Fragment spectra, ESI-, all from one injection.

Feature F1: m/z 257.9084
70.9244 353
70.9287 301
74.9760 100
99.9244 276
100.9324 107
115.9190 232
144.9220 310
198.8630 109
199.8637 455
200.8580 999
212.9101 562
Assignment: Reads as inorganic or metal-containing ion. The spectrum may be mixed. RT = 198 s Energy setting: 21.5.

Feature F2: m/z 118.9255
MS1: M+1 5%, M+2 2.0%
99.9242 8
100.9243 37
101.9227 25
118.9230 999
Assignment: Reads as inorganic or metal-containing ion. RT = 197 s Energy setting: 21.5.

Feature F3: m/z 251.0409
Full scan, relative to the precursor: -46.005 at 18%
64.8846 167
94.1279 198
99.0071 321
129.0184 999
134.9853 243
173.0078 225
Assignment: Ion formula probably C8H11O9-. RT = 196 s Energy setting: 21.5.

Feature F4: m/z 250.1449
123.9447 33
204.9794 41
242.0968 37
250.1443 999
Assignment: Reads as inorganic or metal-containing ion. A better scan would help confirm this. RT = 197 s Energy setting: 21.5.

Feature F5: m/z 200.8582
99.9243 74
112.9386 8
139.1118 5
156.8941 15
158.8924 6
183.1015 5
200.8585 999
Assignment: Reads as inorganic or metal-containing ion. RT = 199 s Energy setting: 21.5.

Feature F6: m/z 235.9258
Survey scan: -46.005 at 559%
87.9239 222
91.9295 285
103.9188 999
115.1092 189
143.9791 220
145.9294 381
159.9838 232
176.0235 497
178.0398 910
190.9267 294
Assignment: Reads as inorganic or metal-containing ion. RT = 199 s Energy setting: 21.5.

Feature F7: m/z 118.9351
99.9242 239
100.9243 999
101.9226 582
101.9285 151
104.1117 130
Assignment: Reads as inorganic or metal-containing ion. A better scan would help confirm this. The spectrum may be mixed. RT = 197 s Energy setting: 21.5.

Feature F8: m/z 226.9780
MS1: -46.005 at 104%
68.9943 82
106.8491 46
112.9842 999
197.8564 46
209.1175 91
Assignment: Reads as inorganic or metal-containing ion. A better scan would help confirm this. RT = 198 s Energy setting: 21.5.

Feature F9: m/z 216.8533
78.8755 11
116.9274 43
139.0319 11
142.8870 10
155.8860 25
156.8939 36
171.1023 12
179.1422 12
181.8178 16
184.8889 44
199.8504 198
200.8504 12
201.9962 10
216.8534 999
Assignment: Reads as inorganic or metal-containing ion. RT = 199 s Energy setting: 21.5.

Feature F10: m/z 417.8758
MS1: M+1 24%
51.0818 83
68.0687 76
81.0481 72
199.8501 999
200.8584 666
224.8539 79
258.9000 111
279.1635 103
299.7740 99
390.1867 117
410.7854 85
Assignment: Reads as inorganic or metal-containing ion. RT = 199 s Energy setting: 21.5.

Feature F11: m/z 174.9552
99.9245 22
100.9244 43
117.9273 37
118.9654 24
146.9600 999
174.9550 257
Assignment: Reads as inorganic or metal-containing ion. RT = 197 s Energy setting: 21.5.

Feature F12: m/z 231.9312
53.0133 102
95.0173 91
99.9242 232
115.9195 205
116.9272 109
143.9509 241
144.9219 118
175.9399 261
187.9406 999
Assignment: Reads as inorganic or metal-containing ion. The spectrum may be mixed. RT = 197 s Energy setting: 21.5.

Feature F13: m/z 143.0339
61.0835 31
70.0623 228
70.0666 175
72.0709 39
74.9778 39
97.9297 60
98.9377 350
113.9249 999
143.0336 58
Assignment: Reads as inorganic or metal-containing ion. The spectrum may be mixed. RT = 197 s Energy setting: 21.5.

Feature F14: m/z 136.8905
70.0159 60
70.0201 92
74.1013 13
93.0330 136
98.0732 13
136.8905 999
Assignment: Reads as inorganic or metal-containing ion. A better scan would help confirm this. RT = 198 s Energy setting: 21.5.

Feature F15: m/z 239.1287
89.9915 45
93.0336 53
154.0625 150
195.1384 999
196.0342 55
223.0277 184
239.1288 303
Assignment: C13H19O4-; most likely C13H20O4 as [M-H]-. No structure assigned. A better scan would help confirm this. RT = 198 s Energy setting: 21.5.
Chance of each structure for C13H20O4 [M-H]-: CC(C)CC(=O)C1=C(O)C(CC(C)C)OC1=O, p=6%; CC(C)(C)C(=O)C1(O)OC(=O)C=C1C(C)(C)C (in silico), p=6%; none of these, p=88%
Assigned peaks: 93.0336 = C6H5O-; 154.0625 = C8H10O3-•; 195.1384 = C12H19O2- (CO2 lost); 239.1288 = precursor

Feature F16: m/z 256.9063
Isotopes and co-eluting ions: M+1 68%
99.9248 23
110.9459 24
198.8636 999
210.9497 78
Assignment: Reads as inorganic or metal-containing ion. A better scan would help confirm this. RT = 198 s Energy setting: 21.5.

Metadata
Source: Solanum lycopersicum
MS platform: Thermo Q Exactive Plus Orbitrap
This injection: strain: Moneymaker; treatment: hypoxia (48 h waterlogging); extract: isopropanol/chloroform/methanol lipid extraction; material: roots; method: C30 reversed phase, negative mode; chromatography: Reversed phase; Thermo Accucore C30 (150 x 2.1mm,2.6um)
Study: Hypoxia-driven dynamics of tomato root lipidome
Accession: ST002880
